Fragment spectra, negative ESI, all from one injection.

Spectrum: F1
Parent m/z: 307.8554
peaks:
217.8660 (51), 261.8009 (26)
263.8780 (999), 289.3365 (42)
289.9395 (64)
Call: Reads as inorganic or metal-containing ion. Confidence 0.65. Eluted at 479 s. Energy setting: 35.

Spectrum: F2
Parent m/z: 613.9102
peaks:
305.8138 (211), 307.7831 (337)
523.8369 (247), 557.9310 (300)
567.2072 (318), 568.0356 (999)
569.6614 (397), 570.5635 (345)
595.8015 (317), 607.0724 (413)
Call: Reads as inorganic or metal-containing ion. Confidence 0.65. Eluted at 479 s. Energy setting: 35.

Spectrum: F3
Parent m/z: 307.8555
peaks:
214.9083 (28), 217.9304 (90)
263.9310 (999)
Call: Reads as inorganic or metal-containing ion. Confidence 0.65. Eluted at 484 s. Energy setting: 35.

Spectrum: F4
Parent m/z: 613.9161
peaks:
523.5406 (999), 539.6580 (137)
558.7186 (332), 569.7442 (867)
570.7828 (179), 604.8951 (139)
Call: Reads as inorganic or metal-containing ion. Confidence 0.65. The spectrum may be mixed. Eluted at 494 s. Energy setting: 35.

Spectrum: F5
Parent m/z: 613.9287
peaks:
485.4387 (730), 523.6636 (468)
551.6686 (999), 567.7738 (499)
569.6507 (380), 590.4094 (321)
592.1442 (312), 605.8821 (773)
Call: Reads as inorganic or metal-containing ion. Confidence 0.65. The spectrum may be mixed. Eluted at 497 s. Energy setting: 35.

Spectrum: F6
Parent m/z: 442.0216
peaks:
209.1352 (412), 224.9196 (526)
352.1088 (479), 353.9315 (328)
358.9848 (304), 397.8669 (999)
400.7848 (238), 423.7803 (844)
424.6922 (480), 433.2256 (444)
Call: Reads as inorganic or metal-containing ion. Confidence 0.65. The spectrum may be mixed. Eluted at 524 s. Energy setting: 35.

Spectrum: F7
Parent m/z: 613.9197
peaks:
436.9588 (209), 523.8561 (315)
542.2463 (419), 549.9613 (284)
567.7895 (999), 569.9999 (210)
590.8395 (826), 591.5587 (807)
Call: Reads as inorganic or metal-containing ion. Confidence 0.65. The spectrum may be mixed. Eluted at 549 s. Energy setting: 35.

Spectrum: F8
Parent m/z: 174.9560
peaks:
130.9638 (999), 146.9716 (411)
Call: Reads as inorganic or metal-containing ion. A better scan would help confirm this. Confidence 0.78. Eluted at 555 s. Energy setting: 35.

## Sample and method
Mass spectrometer: LTQ-FT (Thermo Fisher Scientific)
This injection: blank injection
Project: LC-MS analysis of parsley
Accession: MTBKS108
